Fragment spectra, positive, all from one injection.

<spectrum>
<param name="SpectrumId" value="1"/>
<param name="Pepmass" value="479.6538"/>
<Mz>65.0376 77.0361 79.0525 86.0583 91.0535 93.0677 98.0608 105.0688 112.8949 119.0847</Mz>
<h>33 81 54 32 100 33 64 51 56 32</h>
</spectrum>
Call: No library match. No confident formula. Retention time: 3.6 min.

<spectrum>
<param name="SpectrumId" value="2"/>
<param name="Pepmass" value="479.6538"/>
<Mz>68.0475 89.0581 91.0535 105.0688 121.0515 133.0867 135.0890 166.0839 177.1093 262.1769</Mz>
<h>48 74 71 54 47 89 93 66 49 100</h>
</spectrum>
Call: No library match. No confident formula. Retention time: 3.7 min.

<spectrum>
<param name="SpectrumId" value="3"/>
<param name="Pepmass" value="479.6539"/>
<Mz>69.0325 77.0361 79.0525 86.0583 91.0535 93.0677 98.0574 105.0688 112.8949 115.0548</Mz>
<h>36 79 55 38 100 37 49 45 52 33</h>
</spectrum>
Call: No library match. No confident formula. Fragments with one fitting formula: 115.0548 C9H7+. Retention time: 3.6 min.

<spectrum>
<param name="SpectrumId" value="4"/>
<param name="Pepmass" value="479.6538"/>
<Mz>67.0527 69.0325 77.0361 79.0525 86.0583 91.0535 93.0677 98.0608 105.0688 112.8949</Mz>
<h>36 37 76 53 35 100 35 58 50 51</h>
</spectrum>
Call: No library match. No confident formula. Retention time: 3.6 min.

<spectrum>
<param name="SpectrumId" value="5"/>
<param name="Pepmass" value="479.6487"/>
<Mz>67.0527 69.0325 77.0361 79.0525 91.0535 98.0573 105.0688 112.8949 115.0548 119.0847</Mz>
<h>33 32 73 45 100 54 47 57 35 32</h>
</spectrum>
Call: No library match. No confident formula. Fragments with one fitting formula: 115.0548 C9H7+. Retention time: 3.7 min.

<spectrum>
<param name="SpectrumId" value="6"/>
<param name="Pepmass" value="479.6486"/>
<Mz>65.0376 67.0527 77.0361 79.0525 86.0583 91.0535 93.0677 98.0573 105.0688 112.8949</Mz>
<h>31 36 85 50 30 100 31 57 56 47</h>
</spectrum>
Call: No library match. No confident formula. Retention time: 3.7 min.

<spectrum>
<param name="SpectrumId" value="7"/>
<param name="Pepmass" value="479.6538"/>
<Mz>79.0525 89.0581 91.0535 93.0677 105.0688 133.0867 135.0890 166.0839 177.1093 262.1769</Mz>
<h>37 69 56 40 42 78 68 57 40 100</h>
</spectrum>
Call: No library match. No confident formula. Retention time: 3.7 min.

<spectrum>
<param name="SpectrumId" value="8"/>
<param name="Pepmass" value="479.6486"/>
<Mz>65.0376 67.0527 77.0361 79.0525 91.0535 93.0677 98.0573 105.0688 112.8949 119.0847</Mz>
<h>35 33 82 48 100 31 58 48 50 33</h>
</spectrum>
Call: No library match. No confident formula. Retention time: 3.7 min.

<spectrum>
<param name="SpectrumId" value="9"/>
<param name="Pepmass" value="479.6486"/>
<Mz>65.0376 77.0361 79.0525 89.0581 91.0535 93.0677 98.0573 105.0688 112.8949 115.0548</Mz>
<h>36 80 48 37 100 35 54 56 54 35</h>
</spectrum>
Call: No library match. No confident formula. Fragments with one fitting formula: 115.0548 C9H7+. Retention time: 3.7 min.

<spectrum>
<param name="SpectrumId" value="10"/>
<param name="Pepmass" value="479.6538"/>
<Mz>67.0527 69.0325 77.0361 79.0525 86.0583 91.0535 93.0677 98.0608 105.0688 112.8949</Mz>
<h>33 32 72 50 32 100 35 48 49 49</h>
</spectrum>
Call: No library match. No confident formula. Retention time: 3.7 min.

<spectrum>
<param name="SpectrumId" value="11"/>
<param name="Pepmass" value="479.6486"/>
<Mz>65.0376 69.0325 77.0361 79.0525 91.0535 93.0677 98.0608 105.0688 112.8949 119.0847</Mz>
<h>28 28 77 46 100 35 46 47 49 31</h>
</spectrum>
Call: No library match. No confident formula. Retention time: 3.7 min.

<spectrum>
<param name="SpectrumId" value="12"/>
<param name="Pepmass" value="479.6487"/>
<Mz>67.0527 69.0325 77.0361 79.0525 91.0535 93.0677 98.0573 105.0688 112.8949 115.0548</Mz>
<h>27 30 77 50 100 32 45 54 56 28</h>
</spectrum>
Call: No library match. No confident formula. Fragments with one fitting formula: 115.0548 C9H7+. Retention time: 3.7 min.

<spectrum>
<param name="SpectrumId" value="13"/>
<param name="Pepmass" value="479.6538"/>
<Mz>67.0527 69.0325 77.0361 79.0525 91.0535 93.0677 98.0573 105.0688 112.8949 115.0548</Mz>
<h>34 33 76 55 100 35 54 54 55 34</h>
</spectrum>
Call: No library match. No confident formula. Fragments with one fitting formula: 115.0548 C9H7+. Retention time: 3.7 min.

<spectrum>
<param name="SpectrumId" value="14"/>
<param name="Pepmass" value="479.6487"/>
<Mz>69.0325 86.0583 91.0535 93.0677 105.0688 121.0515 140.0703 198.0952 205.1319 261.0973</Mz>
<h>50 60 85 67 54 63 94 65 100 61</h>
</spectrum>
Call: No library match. No confident formula. Fragments with one fitting formula: 140.0703 C7H10NO2+. Retention time: 3.6 min.

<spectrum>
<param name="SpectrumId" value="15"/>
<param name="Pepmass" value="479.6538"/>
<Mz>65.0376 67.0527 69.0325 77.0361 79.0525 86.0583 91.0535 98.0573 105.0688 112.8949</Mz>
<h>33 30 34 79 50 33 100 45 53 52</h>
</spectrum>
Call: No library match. No confident formula. Retention time: 3.6 min.

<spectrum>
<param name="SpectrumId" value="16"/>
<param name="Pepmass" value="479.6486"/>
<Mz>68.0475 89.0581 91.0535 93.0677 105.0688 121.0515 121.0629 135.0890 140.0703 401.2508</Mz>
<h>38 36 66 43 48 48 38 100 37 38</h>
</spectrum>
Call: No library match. No confident formula. Fragments with one fitting formula: 140.0703 C7H10NO2+. Retention time: 3.7 min.

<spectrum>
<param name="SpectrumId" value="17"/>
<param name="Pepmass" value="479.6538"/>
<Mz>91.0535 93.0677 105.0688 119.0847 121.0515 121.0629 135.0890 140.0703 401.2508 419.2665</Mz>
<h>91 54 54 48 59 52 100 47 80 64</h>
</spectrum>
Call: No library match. No confident formula. Fragments with one fitting formula: 140.0703 C7H10NO2+. Retention time: 3.7 min.

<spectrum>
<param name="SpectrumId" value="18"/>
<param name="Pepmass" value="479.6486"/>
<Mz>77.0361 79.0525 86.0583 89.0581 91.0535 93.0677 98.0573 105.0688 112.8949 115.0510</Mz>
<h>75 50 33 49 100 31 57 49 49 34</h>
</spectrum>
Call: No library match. No confident formula. Retention time: 3.7 min.

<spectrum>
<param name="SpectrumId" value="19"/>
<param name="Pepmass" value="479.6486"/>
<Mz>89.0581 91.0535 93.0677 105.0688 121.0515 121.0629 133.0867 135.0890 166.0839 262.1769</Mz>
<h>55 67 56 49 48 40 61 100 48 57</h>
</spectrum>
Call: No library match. No confident formula. Retention time: 3.7 min.

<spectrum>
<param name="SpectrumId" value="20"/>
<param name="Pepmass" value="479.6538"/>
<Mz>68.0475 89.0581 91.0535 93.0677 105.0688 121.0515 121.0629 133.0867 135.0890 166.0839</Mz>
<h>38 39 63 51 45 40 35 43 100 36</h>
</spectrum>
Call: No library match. No confident formula. Retention time: 3.7 min.

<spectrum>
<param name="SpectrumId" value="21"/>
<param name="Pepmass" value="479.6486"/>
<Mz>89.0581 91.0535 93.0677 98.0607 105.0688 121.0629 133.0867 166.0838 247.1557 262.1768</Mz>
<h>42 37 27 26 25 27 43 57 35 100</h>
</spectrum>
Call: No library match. No confident formula. Retention time: 3.8 min.

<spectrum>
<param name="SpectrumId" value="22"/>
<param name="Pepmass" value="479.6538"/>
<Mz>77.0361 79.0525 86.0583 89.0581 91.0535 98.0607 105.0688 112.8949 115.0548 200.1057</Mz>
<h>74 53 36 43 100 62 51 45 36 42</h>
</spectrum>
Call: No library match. No confident formula. Fragments with one fitting formula: 115.0548 C9H7+. Retention time: 3.7 min.

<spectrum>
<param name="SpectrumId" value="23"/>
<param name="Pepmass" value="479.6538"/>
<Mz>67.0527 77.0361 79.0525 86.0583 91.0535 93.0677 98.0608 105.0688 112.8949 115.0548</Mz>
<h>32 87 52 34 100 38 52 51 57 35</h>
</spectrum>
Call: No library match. No confident formula. Fragments with one fitting formula: 115.0548 C9H7+. Retention time: 3.6 min.

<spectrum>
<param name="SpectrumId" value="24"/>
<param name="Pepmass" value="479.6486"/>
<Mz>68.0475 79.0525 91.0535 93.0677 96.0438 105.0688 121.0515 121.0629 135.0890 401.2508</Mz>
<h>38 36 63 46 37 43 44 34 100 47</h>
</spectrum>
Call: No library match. No confident formula. Retention time: 3.7 min.

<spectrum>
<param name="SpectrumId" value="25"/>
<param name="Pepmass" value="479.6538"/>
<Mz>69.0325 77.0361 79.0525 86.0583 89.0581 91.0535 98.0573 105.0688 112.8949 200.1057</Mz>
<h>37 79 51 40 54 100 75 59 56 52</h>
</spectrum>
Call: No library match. No confident formula. Retention time: 3.8 min.

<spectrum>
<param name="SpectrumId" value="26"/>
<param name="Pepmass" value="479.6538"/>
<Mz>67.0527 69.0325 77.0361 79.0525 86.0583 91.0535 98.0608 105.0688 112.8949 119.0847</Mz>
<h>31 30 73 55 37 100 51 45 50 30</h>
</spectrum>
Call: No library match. No confident formula. Retention time: 3.6 min.

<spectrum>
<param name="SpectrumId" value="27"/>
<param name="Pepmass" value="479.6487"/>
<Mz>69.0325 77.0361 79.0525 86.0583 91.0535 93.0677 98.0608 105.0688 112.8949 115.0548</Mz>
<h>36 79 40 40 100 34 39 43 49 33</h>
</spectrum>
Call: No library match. No confident formula. Fragments with one fitting formula: 115.0548 C9H7+. Retention time: 3.6 min.

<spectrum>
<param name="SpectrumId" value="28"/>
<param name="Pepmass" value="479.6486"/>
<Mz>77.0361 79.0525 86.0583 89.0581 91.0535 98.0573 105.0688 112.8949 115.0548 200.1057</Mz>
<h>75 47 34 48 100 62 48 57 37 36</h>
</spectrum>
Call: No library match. No confident formula. Fragments with one fitting formula: 115.0548 C9H7+. Retention time: 3.7 min.

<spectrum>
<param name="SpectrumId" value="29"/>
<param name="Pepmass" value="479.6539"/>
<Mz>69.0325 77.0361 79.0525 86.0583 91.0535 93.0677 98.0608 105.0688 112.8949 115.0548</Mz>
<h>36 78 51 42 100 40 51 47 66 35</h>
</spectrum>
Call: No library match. No confident formula. Fragments with one fitting formula: 115.0548 C9H7+. Retention time: 3.6 min.

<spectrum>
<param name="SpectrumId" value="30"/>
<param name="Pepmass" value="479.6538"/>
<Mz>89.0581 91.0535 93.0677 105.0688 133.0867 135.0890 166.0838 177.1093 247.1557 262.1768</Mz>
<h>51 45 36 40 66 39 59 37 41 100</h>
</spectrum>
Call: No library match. No confident formula. Retention time: 3.7 min.

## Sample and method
Source given for the study: Water
Material: drinking water passive sampler extract
Method: in-house method, reversed-phase LC-HRMS
